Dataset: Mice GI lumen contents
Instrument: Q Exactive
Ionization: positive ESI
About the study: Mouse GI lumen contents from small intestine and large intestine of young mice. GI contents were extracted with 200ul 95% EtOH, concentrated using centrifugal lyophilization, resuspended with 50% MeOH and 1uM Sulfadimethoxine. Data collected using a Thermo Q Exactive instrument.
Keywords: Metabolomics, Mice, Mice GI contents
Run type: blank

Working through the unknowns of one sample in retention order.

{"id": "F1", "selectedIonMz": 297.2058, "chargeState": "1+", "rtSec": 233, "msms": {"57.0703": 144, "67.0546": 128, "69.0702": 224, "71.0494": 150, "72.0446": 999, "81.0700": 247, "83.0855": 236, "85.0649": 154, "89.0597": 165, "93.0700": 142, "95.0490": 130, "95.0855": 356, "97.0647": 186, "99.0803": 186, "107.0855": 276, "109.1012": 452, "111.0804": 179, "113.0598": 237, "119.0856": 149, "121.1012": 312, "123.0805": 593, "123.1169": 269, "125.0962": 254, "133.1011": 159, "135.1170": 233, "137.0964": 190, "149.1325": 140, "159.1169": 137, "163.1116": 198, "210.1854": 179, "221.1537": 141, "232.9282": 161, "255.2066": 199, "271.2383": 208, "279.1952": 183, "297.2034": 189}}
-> Mass differences fit H2O to 279.1952. By mass alone: 163.1116 C11H15O+, 149.1325 C11H17+, 137.0964 C9H13O+, 135.1170 C10H15+, 133.1011 C10H13+, 125.0962 C8H13O+, 123.0805 C8H11O+, 119.0856 C9H11+, 113.0598 C6H9O2+, 111.0804 C7H11O+, 109.1012 C8H13+, 107.0855 C8H11+, 99.0803 C6H11O+, 97.0647 C6H9O+, 95.0855 C7H11+, 95.0490 C6H7O+, 93.0700 C7H9+, 89.0597 C4H9O2+, 85.0649 C5H9O+, 83.0855 C6H11+, 81.0700 C6H9+, 72.0446 C3H6NO+, 71.0494 C4H7O+, 69.0702 C5H9+, 67.0546 C5H7+, 57.0703 C4H9+. Possible markers: 89.0597 (polyethylene glycol unit). Formula: undetermined. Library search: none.

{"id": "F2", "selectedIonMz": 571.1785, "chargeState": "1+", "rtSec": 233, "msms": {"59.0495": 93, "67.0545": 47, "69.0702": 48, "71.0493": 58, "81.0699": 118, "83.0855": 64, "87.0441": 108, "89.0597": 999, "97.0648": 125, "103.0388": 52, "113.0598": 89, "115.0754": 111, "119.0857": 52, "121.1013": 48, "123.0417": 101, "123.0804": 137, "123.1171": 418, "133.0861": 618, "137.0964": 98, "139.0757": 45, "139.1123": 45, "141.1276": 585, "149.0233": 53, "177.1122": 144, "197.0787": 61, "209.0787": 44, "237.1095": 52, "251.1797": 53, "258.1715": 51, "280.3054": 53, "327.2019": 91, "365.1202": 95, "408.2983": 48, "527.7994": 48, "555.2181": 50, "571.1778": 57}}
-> By mass alone: 141.1276 C9H17O+, 137.0964 C9H13O+, 133.0861 C6H13O3+, 123.0804 C8H11O+, 119.0857 C9H11+, 115.0754 C6H11O2+, 113.0598 C6H9O2+, 103.0388 C4H7O3+, 97.0648 C6H9O+, 89.0597 C4H9O2+, 87.0441 C4H7O2+, 83.0855 C6H11+, 81.0699 C6H9+, 71.0493 C4H7O+, 59.0495 C3H7O+. Possible markers: 133.0861 (polyethylene glycol unit), 89.0597 (polyethylene glycol unit). Ranked ion formulas (unconfirmed): C27H32NaO12+, score 0.39. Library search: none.

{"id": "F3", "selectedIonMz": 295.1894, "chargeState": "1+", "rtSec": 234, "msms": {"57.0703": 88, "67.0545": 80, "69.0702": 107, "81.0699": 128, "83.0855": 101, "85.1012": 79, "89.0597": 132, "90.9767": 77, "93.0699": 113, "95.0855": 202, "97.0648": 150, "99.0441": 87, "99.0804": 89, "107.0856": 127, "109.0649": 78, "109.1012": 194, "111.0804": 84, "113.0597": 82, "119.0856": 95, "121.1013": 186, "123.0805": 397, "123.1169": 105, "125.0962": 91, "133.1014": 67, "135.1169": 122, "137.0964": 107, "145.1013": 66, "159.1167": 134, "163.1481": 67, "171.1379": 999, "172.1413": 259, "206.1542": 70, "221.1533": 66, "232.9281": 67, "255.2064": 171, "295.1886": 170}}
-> Ion formula probably C17H27O4+. Estimated probability 0.65.
Peaks: 57.0703: C4H9+ | 67.0545: C5H7+ | 69.0702: C5H9+ | 81.0699: C6H9+ | 83.0855: C6H11+ | 85.1012: C6H13+ | 93.0699: C7H9+ | 95.0855: C7H11+ | 97.0648: C6H9O+ | 99.0441: C5H7O2+ | 99.0804: C6H11O+ | 107.0856: C8H11+ | 109.0649: C7H9O+ | 109.1012: C8H13+ | 111.0804: C7H11O+ | 113.0597: C6H9O2+ | 119.0856: C9H11+ | 123.0805: C8H11O+ | 125.0962: C8H13O+ | 133.1014: C10H13+ | 135.1169: C10H15+ | 137.0964: C9H13O+ | 145.1013: C11H13+ | 159.1167: C12H15+ | 163.1481: C12H19+ | 171.1379: C10H19O2+ | 221.1533: C14H21O2+ (loss of C3H6O2) | 295.1886: C17H27O4+ precursor

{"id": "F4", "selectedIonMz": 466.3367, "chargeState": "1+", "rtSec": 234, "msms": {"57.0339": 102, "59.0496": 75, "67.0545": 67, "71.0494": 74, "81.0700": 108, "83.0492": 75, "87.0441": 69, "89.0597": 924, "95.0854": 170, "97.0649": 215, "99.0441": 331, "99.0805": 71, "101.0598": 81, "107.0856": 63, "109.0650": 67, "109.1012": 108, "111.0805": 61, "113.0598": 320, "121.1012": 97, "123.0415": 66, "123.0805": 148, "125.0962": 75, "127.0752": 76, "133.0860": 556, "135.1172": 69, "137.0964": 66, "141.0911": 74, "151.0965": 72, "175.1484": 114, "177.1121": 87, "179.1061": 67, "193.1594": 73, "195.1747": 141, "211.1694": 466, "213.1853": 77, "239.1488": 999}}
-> Ion formula probably C23H48NO8+. Estimated probability 0.69.
Peaks: 57.0339: C3H5O+ | 59.0496: C3H7O+ | 67.0545: C5H7+ | 71.0494: C4H7O+ | 81.0700: C6H9+ | 83.0492: C5H7O+ | 87.0441: C4H7O2+ | 89.0597: C4H9O2+ | 95.0854: C7H11+ | 97.0649: C6H9O+ | 99.0441: C5H7O2+ | 99.0805: C6H11O+ | 101.0598: C5H9O2+ | 107.0856: C8H11+ | 109.0650: C7H9O+ | 109.1012: C8H13+ | 111.0805: C7H11O+ | 113.0598: C6H9O2+ | 123.0805: C8H11O+ | 125.0962: C8H13O+ | 127.0752: C7H11O2+ | 133.0860: C6H13O3+ | 135.1172: C10H15+ | 137.0964: C9H13O+ | 141.0911: C8H13O2+ | 151.0965: C6H15O4+ | 175.1484: C13H19+ | 177.1121: C8H17O4+ | 179.1061: C11H15O2+ | 193.1594: C13H21O+ | 195.1747: C13H23O+ | 211.1694: C13H23O2+ | 213.1853: C13H25O2+ | 239.1488: C10H23O6+

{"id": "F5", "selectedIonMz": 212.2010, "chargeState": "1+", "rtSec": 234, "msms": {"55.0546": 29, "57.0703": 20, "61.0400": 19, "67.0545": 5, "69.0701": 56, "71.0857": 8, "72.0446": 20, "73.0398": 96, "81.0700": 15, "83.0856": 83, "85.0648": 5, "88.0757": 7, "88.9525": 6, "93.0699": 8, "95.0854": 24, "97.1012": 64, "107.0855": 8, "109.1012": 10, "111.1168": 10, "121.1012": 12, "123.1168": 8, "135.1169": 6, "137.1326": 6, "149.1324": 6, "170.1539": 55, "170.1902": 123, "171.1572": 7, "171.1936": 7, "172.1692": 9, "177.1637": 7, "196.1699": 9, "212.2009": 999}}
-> Ion C13H26NO+, likely [M+H]+ of C13H25NO; structure open. Estimated probability 0.84.
Peaks: 55.0546: C4H7+ | 57.0703: C4H9+ | 67.0545: C5H7+ | 69.0701: C5H9+ | 71.0857: C5H11+ | 72.0446: C3H6NO+ | 81.0700: C6H9+ | 83.0856: C6H11+ | 85.0648: C5H9O+ | 88.0757: C4H10NO+ | 93.0699: C7H9+ | 95.0854: C7H11+ | 97.1012: C7H13+ | 107.0855: C8H11+ | 109.1012: C8H13+ | 111.1168: C8H15+ | 135.1169: C10H15+ (loss of C3H11NO) | 137.1326: C10H17+ (loss of C3H9NO) | 149.1324: C11H17+ (loss of C2H9NO) | 170.1539: C10H20NO+ (loss of C3H6) | 170.1902: C11H24N+ (loss of C2H2O) | 172.1692: C10H22NO+ (loss of C3H4) | 177.1637: C13H21+ (loss of H2O + NH3) | 196.1699: C12H22NO+ (loss of CH4) | 212.2009: C13H26NO+ precursor

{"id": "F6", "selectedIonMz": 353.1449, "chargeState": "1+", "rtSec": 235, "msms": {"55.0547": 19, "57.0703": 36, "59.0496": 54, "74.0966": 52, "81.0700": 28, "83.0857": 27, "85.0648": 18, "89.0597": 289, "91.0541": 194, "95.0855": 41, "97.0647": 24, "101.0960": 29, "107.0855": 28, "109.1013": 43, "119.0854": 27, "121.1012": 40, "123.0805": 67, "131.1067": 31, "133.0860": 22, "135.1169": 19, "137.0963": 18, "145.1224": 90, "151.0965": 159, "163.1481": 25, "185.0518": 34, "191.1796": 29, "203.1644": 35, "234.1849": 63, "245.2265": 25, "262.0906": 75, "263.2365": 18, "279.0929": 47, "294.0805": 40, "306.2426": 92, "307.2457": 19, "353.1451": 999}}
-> The ion is C25H22P+.

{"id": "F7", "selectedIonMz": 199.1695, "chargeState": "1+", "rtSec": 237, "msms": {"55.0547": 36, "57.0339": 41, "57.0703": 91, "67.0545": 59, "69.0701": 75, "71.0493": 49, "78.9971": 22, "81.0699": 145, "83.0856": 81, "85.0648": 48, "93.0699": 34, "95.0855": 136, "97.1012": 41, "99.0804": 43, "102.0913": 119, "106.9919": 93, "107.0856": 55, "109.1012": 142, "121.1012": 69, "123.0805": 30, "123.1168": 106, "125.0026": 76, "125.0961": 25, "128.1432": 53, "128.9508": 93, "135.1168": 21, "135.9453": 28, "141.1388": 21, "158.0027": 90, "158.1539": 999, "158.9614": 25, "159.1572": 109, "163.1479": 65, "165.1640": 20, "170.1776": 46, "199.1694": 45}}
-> Ion C12H23O2+, likely [M+H]+ of C12H22O2; structure open. Much of the strong signal is not assigned to this ion.

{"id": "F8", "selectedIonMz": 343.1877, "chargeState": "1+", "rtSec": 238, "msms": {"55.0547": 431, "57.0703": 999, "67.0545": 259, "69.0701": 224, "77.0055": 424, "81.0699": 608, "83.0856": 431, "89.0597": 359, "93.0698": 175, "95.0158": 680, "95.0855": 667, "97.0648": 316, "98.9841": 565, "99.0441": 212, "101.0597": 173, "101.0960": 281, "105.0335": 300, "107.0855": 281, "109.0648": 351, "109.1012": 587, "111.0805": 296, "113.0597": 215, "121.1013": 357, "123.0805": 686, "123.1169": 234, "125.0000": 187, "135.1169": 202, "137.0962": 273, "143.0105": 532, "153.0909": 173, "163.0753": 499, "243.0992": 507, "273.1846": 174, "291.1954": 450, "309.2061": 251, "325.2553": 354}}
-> [M+H]+ of C14H31O7P; a weak lead is bis(2-butoxyethyl) 2-hydroxyethyl phosphate, CCCCOCCOP(=O)(OCCO)OCCOCCCC or something close to it. Estimated probability 0.51.
Peaks: 55.0547: C4H7+ | 57.0703: C4H9+ | 67.0545: C5H7+ | 69.0701: C5H9+ | 81.0699: C6H9+ | 83.0856: C6H11+ | 89.0597: C4H9O2+ | 93.0698: C7H9+ | 95.0855: C7H11+ | 97.0648: C6H9O+ | 98.9841: H4O4P+ | 99.0441: C5H7O2+ | 101.0597: C5H9O2+ | 101.0960: C6H13O+ | 105.0335: C7H5O+ | 107.0855: C8H11+ | 109.0648: C7H9O+ | 109.1012: C8H13+ | 111.0805: C7H11O+ | 113.0597: C6H9O2+ | 123.0805: C8H11O+ | 125.0000: C2H6O4P+ | 135.1169: C10H15+ | 137.0962: C9H13O+ | 143.0105: C2H8O5P+ | 153.0909: C9H13O2+ | 163.0753: C10H11O2+ | 243.0992: C8H20O6P+
Chance of each structure for C14H31O7P [M+H]+: bis(2-butoxyethyl) 2-hydroxyethyl phosphate, CCCCOCCOP(=O)(OCCO)OCCOCCCC: 0.37 | CCCCOCCOCCOP(=O)(O)OCCOCCCC (in silico): 0.04 | not listed: 0.59

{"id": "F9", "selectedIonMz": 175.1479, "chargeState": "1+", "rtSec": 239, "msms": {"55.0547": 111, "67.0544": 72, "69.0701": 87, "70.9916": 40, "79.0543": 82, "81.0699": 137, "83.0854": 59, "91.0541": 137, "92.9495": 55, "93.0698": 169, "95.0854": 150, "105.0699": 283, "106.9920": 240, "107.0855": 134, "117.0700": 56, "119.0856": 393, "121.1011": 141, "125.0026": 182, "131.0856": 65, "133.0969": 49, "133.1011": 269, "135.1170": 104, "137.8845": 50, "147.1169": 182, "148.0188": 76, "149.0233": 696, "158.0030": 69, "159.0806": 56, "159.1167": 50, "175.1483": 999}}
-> The ion is C13H19+. Estimated probability 0.98.
Peaks: 55.0547: C4H7+ | 67.0544: C5H7+ | 69.0701: C5H9+ | 79.0543: C6H7+ (loss of C7H12) | 81.0699: C6H9+ (loss of C7H10) | 83.0854: C6H11+ (loss of C7H8) | 91.0541: C7H7+ (loss of C6H12) | 93.0698: C7H9+ (loss of C6H10) | 95.0854: C7H11+ (loss of C6H8) | 105.0699: C8H9+ (loss of C5H10) | 107.0855: C8H11+ (loss of C5H8) | 117.0700: C9H9+ (loss of C4H10) | 119.0856: C9H11+ (loss of C4H8) | 131.0856: C10H11+ (loss of C3H8) | 133.1011: C10H13+ (loss of C3H6) | 135.1170: C10H15+ (loss of C3H4) | 147.1169: C11H15+ (loss of C2H4) | 159.1167: C12H15+ (loss of CH4) | 175.1483: C13H19+ precursor

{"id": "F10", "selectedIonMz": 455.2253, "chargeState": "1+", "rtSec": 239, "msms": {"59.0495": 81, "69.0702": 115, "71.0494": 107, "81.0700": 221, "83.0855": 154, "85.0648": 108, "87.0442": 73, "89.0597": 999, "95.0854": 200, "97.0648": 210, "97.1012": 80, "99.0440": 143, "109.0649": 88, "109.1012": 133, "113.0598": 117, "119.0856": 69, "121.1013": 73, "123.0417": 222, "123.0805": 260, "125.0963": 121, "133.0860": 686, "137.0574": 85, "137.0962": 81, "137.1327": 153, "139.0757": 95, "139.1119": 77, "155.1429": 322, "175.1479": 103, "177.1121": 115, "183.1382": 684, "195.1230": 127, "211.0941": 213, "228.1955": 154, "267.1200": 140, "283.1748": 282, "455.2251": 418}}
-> Ion formula probably C21H36NaO9+.
Peaks: 59.0495: C3H7O+ | 69.0702: C5H9+ | 71.0494: C4H7O+ | 81.0700: C6H9+ | 83.0855: C6H11+ | 85.0648: C5H9O+ | 87.0442: C4H7O2+ | 89.0597: C4H9O2+ | 95.0854: C7H11+ | 97.0648: C6H9O+ | 97.1012: C7H13+ | 99.0440: C5H7O2+ | 109.0649: C7H9O+ | 109.1012: C8H13+ | 113.0598: C6H9O2+ | 119.0856: C9H11+ | 123.0417: C5H8NaO2+ | 123.0805: C8H11O+ | 125.0963: C8H13O+ | 133.0860: C6H13O3+ | 137.0574: C6H10NaO2+ | 137.0962: C9H13O+ | 137.1327: C10H17+ | 139.0757: C8H11O2+ | 139.1119: C9H15O+ | 155.1429: C10H19O+ | 175.1479: C13H19+ | 177.1121: C8H17O4+ | 183.1382: C11H19O2+ | 195.1230: C8H19O5+ | 211.0941: C9H16NaO4+ | 267.1200: C12H20NaO5+ | 283.1748: C12H27O7+ | 455.2251: C21H36NaO9+ precursor

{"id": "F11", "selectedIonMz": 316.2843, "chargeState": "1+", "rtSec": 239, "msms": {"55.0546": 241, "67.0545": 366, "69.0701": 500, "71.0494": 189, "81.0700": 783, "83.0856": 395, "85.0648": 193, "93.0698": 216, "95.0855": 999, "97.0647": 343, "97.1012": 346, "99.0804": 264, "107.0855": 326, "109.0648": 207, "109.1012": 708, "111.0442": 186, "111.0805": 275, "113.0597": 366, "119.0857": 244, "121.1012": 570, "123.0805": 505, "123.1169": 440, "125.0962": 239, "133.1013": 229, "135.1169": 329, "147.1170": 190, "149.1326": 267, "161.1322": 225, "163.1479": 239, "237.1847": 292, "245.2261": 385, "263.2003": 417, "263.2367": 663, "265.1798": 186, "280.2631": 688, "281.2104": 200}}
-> Ion formula probably C18H38NO3+. Estimated probability 0.87.
Peaks: 55.0546: C4H7+ | 67.0545: C5H7+ | 69.0701: C5H9+ | 71.0494: C4H7O+ | 81.0700: C6H9+ | 83.0856: C6H11+ | 85.0648: C5H9O+ | 93.0698: C7H9+ | 95.0855: C7H11+ | 97.0647: C6H9O+ | 97.1012: C7H13+ | 99.0804: C6H11O+ | 107.0855: C8H11+ | 109.0648: C7H9O+ | 109.1012: C8H13+ | 111.0442: C6H7O2+ | 111.0805: C7H11O+ | 113.0597: C6H9O2+ | 119.0857: C9H11+ | 123.0805: C8H11O+ | 125.0962: C8H13O+ | 133.1013: C10H13+ | 135.1169: C10H15+ | 147.1170: C11H15+ | 149.1326: C11H17+ | 161.1322: C12H17+ | 163.1479: C12H19+ | 245.2261: C18H29+ (loss of H9NO3) | 263.2367: C18H31O+ (loss of 2 H2O + NH3) | 280.2631: C18H34NO+ (loss of 2 H2O)

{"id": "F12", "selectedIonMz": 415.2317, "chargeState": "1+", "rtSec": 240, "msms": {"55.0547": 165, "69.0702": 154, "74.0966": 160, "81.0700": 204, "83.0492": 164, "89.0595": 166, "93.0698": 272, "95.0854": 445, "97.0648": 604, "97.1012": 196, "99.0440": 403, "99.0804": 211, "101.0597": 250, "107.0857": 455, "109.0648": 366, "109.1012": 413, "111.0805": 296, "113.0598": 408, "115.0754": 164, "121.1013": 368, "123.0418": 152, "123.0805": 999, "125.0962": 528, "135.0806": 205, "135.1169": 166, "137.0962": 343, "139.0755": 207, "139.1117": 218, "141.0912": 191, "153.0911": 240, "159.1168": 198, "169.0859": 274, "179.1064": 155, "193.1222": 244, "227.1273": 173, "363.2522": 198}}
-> Ion C21H35O8+, likely [M+H]+ of C21H34O8; structure open. Estimated probability 0.82.
Peaks: 55.0547: C4H7+ | 69.0702: C5H9+ | 81.0700: C6H9+ | 83.0492: C5H7O+ | 89.0595: C4H9O2+ | 93.0698: C7H9+ | 95.0854: C7H11+ | 97.0648: C6H9O+ | 97.1012: C7H13+ | 99.0440: C5H7O2+ | 99.0804: C6H11O+ | 101.0597: C5H9O2+ | 107.0857: C8H11+ | 109.0648: C7H9O+ | 109.1012: C8H13+ | 111.0805: C7H11O+ | 113.0598: C6H9O2+ | 115.0754: C6H11O2+ | 123.0805: C8H11O+ | 125.0962: C8H13O+ | 135.0806: C9H11O+ | 135.1169: C10H15+ | 137.0962: C9H13O+ | 139.0755: C8H11O2+ | 139.1117: C9H15O+ | 141.0912: C8H13O2+ | 153.0911: C9H13O2+ | 159.1168: C12H15+ | 169.0859: C9H13O3+ | 179.1064: C11H15O2+ | 193.1222: C12H17O2+ | 227.1273: C12H19O4+

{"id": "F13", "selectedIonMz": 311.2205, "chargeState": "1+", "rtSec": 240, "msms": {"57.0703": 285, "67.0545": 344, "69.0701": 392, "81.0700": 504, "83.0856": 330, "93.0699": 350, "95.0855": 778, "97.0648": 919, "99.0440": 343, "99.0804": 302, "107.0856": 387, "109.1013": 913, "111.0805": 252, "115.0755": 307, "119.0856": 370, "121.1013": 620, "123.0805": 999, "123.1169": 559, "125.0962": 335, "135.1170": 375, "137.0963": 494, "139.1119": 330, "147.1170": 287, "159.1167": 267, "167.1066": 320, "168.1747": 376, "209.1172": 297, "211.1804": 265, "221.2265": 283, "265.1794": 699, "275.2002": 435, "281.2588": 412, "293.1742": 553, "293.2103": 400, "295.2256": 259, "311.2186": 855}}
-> Mass differences fit H2O to 293.2103, 2 H2O to 275.2002, C2H6O to 265.1794. Ranked ion formulas (unconfirmed): C18H31O4+, score 0.83. If C18H31O4+: peaks explained: 293.2103 C18H29O3+, 275.2002 C18H27O2+, 265.1794 C16H25O3+, 221.2265 C16H29+, 209.1172 C12H17O3+, 167.1066 C10H15O2+, 159.1167 C12H15+, 147.1170 C11H15+, 139.1119 C9H15O+, 137.0963 C9H13O+, 135.1170 C10H15+, 125.0962 C8H13O+, 123.0805 C8H11O+, 119.0856 C9H11+, 115.0755 C6H11O2+, 111.0805 C7H11O+, 109.1013 C8H13+, 107.0856 C8H11+, 99.0804 C6H11O+, 99.0440 C5H7O2+, 97.0648 C6H9O+, 95.0855 C7H11+, 93.0699 C7H9+, 83.0856 C6H11+, 81.0700 C6H9+, 69.0701 C5H9+, 67.0545 C5H7+, 57.0703 C4H9+. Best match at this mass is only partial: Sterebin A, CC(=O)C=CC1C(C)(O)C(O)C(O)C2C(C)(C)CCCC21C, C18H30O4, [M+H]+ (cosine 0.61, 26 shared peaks). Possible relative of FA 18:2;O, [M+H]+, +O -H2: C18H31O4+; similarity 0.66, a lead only.

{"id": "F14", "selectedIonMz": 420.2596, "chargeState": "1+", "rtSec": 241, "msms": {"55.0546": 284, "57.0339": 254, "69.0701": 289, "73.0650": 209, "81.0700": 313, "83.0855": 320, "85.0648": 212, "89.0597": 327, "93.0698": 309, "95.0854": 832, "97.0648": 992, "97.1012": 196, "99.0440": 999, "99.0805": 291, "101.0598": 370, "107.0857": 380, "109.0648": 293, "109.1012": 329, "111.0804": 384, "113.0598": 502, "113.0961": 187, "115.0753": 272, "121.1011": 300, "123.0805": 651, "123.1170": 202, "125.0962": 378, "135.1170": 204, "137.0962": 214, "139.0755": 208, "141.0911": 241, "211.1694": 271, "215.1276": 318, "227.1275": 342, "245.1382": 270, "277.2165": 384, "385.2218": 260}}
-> Ion C20H38NO8+, likely [M+NH4]+ of C20H34O8; structure open. Estimated probability 0.89.
Peaks: 55.0546: C4H7+ | 57.0339: C3H5O+ | 69.0701: C5H9+ | 73.0650: C4H9O+ | 81.0700: C6H9+ | 83.0855: C6H11+ | 85.0648: C5H9O+ | 89.0597: C4H9O2+ | 93.0698: C7H9+ | 95.0854: C7H11+ | 97.0648: C6H9O+ | 97.1012: C7H13+ | 99.0440: C5H7O2+ | 99.0805: C6H11O+ | 101.0598: C5H9O2+ | 107.0857: C8H11+ | 109.0648: C7H9O+ | 109.1012: C8H13+ | 111.0804: C7H11O+ | 113.0598: C6H9O2+ | 113.0961: C7H13O+ | 115.0753: C6H11O2+ | 123.0805: C8H11O+ | 125.0962: C8H13O+ | 135.1170: C10H15+ | 137.0962: C9H13O+ | 139.0755: C8H11O2+ | 141.0911: C8H13O2+ | 211.1694: C13H23O2+ | 215.1276: C11H19O4+ | 227.1275: C12H19O4+ | 245.1382: C12H21O5+ | 277.2165: C18H29O2+ | 385.2218: C20H33O7+ (loss of H2O + NH3)

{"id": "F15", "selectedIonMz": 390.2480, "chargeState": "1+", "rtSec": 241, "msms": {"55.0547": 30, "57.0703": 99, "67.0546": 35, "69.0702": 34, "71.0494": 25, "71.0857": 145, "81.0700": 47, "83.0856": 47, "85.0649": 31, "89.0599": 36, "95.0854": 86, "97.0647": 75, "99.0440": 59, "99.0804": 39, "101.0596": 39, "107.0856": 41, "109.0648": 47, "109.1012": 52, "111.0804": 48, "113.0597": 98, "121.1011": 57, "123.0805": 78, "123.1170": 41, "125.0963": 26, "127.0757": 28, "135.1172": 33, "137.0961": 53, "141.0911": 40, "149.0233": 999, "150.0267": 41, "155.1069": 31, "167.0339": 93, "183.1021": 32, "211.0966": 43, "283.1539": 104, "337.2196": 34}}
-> Ion formula probably C19H36NO7+. The call may need more than this one scan. Estimated probability 0.53.
Peaks: 57.0703: C4H9+ | 71.0857: C5H11+ | 81.0700: C6H9+ | 83.0856: C6H11+ | 95.0854: C7H11+ | 97.0647: C6H9O+ | 99.0440: C5H7O2+ | 107.0856: C8H11+ | 109.0648: C7H9O+ | 109.1012: C8H13+ | 111.0804: C7H11O+ | 113.0597: C6H9O2+ | 123.0805: C8H11O+ | 137.0961: C9H13O+ | 141.0911: C8H13O2+ | 149.0233: C8H5O3+ | 167.0339: C8H7O4+ | 211.0966: C11H15O4+

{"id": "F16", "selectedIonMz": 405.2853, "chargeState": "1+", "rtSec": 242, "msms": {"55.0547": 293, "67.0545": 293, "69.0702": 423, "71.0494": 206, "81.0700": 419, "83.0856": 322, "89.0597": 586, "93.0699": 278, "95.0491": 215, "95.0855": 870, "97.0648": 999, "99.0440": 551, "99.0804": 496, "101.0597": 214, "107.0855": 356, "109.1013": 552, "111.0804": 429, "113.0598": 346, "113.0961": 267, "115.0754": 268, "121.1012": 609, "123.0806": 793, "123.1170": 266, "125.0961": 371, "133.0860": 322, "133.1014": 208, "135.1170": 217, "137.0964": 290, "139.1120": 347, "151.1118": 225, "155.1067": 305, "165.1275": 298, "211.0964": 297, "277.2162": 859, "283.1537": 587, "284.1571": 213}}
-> By mass alone: 165.1275 C11H17O+, 155.1067 C9H15O2+, 151.1118 C10H15O+, 139.1120 C9H15O+, 137.0964 C9H13O+, 135.1170 C10H15+, 133.1014 C10H13+, 133.0860 C6H13O3+, 125.0961 C8H13O+, 123.0806 C8H11O+, 115.0754 C6H11O2+, 113.0961 C7H13O+, 113.0598 C6H9O2+, 111.0804 C7H11O+, 109.1013 C8H13+, 107.0855 C8H11+, 101.0597 C5H9O2+, 99.0804 C6H11O+, 99.0440 C5H7O2+, 97.0648 C6H9O+, 95.0855 C7H11+, 95.0491 C6H7O+, 93.0699 C7H9+, 89.0597 C4H9O2+, 83.0856 C6H11+, 81.0700 C6H9+, 71.0494 C4H7O+, 69.0702 C5H9+, 67.0545 C5H7+, 55.0547 C4H7+. Possible markers: 133.0860 (polyethylene glycol unit), 89.0597 (polyethylene glycol unit). Ranked ion formulas (unconfirmed): C21H41O7+, score 0.25. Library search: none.
